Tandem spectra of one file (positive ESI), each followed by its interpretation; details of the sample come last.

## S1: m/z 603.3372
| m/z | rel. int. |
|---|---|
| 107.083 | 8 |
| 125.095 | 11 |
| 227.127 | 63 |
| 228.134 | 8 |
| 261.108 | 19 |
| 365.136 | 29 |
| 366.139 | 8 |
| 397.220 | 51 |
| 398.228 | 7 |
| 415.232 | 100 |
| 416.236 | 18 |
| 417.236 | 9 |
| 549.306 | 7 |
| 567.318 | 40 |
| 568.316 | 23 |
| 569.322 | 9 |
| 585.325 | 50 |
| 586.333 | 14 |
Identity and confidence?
Ion formula probably C30H51O12+. tR 312 s.
Peaks:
585.325: C30H49O11+ (loss of H2O)
567.318: C30H47O10+ (loss of 2 H2O)
549.306: C30H45O9+ (loss of 3 H2O)
415.232: C21H35O8+
397.220: C21H33O7+
261.108: C15H17O4+
227.127: C12H19O4+
125.095: C8H13O+
107.083: C8H11+

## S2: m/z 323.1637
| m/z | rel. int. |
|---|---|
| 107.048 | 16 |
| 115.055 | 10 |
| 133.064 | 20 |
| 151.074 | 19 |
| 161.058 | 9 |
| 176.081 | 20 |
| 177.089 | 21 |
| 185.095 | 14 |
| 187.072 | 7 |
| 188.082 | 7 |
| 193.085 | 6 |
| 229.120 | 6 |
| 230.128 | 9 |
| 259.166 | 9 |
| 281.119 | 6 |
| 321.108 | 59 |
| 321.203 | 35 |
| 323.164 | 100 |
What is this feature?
Ion formula probably C21H23O3+. A better scan would help confirm this. Confidence 0.89. tR 314 s.
Peaks:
323.164: C21H23O3+ precursor
229.120: C15H17O2+ (loss of C6H6O)
193.085: C11H13O3+
185.095: C13H13O+
177.089: C11H13O2+
161.058: C10H9O2+
151.074: C9H11O2+
133.064: C9H9O+
115.055: C9H7+
107.048: C7H7O+

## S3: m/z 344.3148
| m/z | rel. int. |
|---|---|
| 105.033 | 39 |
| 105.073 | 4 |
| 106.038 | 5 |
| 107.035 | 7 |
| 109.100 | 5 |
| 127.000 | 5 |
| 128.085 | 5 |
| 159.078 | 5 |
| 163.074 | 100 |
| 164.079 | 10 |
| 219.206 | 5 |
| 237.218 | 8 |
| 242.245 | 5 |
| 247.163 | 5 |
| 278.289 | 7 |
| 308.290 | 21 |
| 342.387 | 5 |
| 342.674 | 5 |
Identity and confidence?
Ion formula probably C20H42NO3+. tR 314 s.

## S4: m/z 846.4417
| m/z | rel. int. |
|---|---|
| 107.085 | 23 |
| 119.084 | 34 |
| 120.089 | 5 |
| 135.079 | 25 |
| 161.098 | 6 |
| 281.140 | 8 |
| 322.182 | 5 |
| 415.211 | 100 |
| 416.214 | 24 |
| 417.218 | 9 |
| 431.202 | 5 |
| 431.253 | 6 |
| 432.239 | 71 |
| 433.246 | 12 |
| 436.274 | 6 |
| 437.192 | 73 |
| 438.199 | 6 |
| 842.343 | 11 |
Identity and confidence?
Ion formula probably C48H64NO12+. Another ion of the same compound would help confirm this. Confidence 0.74. tR 311 s.
Peaks:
433.246: C32H33O+
431.253: C29H35O3+
135.079: C9H11O+
119.084: C9H11+
107.085: C8H11+

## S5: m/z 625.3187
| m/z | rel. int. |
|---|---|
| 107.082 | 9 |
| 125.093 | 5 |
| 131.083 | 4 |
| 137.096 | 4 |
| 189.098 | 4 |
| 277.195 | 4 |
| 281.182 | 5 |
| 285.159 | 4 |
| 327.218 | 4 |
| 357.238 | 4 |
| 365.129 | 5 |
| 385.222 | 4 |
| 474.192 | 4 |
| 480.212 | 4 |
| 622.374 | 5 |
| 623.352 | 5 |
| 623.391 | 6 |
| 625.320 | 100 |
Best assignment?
Ion formula probably C30H50NaO12+. tR 312 s.
Peaks:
625.320: C30H50NaO12+ precursor
327.218: C18H31O5+
277.195: C21H25+
137.096: C9H13O+
125.093: C6H14NaO+

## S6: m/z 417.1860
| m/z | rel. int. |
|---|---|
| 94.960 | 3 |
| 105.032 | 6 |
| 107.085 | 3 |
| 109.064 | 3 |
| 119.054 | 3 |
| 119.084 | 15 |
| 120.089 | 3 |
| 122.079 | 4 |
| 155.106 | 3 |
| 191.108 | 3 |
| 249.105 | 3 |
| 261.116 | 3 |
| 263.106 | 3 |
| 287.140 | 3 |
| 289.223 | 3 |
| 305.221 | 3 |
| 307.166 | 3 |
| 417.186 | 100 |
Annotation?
Ion formula probably C23H29O7+. A better scan would help confirm this. tR 314 s.

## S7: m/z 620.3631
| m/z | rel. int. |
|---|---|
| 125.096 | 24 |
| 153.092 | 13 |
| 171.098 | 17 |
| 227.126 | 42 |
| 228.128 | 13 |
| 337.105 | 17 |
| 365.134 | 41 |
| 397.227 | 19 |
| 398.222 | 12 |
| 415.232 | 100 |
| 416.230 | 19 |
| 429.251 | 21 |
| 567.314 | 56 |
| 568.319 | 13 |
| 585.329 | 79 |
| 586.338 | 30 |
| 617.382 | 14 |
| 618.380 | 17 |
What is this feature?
Ion formula probably C30H54NO12+. tR 312 s.
Peaks:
585.329: C30H49O11+ (loss of H2O + NH3)
567.314: C30H47O10+ (loss of 2 H2O + NH3)
429.251: C22H37O8+
416.230: C20H34NO8+
415.232: C21H35O8+
337.105: C20H17O5+
227.126: C12H19O4+
125.096: C8H13O+

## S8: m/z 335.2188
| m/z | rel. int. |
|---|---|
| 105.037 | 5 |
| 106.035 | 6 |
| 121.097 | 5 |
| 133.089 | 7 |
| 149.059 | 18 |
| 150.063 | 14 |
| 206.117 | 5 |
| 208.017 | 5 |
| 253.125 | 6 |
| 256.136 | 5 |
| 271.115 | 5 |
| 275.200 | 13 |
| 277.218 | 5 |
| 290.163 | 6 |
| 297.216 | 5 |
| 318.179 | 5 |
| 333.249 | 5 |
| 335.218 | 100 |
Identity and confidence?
[M+Na]+ of C18H32O4; probably CCCCCCCCCCC(OC(C)=O)C1CCCC(=O)O1 or a near isomer. tR 313 s.

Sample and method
Organism: Homo sapiens
Instrument: maXis
Preparation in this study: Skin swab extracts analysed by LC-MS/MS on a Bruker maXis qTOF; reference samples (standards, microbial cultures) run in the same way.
Material: skin swab
Title: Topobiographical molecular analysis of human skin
